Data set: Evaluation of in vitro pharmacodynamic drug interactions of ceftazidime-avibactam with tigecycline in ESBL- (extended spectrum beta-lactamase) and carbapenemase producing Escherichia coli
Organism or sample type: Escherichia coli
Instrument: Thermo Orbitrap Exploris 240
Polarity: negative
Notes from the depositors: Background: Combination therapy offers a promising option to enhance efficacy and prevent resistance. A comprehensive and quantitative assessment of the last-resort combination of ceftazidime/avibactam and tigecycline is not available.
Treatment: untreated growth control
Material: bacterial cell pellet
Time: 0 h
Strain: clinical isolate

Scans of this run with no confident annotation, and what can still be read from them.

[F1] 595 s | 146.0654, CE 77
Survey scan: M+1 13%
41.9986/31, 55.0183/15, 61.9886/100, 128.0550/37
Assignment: Ion formula C5H9N2O3-; adduct and structure open. What was isolated is the M+1 isotope of that ion.

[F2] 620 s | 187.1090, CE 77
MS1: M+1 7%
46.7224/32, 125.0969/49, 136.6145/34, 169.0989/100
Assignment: Ion formula C8H15N2O3-; adduct and structure open. A better scan would help confirm this.

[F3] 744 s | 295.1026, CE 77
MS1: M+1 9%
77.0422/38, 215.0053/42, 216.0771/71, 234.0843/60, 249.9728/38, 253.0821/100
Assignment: Ion formula C10H16N4NaO5-; adduct and structure open. Another ion of the same compound would help confirm this.

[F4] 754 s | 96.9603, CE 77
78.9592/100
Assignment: Tentative composition HO4S-. May be an in-source fragment. Some main peaks are unassigned, so the spectrum may be mixed. The spectrum may be mixed.

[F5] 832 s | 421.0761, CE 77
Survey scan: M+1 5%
78.9591/100 "O3P-", 94.9427/9, 95.0315/10, 238.7292/10, 421.0773/12 "precursor"
Assignment: [M-H]- of C12H23O14P; probably Trehalose-6-Phosphate, O=P(O)(O)OCC1OC(OC2OC(CO)C(O)C(O)C2O)C(O)C(O)C1O or a near isomer. A better scan would help confirm this.
Chance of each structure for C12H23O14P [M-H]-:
Trehalose-6-Phosphate, O=P(O)(O)OCC1OC(OC2OC(CO)C(O)C(O)C2O)C(O)C(O)C1O, p=0.32
maltose 1-phosphate, O=P(O)(O)OC1OC(CO)C(OC2OC(CO)C(O)C(O)C2O)C(O)C1O, p=0.12
O=P(O)(O)OC1C(O)C(CO)OC1(CO)OC1OC(CO)C(O)C(O)C1O, p=0.11
O=P(O)(OC1OC(CO)C(O)C(O)C1O)OC1OC(CO)C(O)C(O)C1O, p=0.07
O=P(O)(O)OC1C(O)C(CO)OC(OC2OC(CO)C(O)C(O)C2O)C1O, p=0.05
something else, p=0.33

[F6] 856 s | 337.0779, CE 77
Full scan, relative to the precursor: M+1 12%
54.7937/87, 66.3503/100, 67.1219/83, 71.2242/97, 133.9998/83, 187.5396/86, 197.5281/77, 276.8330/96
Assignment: Ion formula C12H17O11-; adduct and structure open. A better scan would help confirm this. Some main peaks are unassigned, so the spectrum may be mixed.
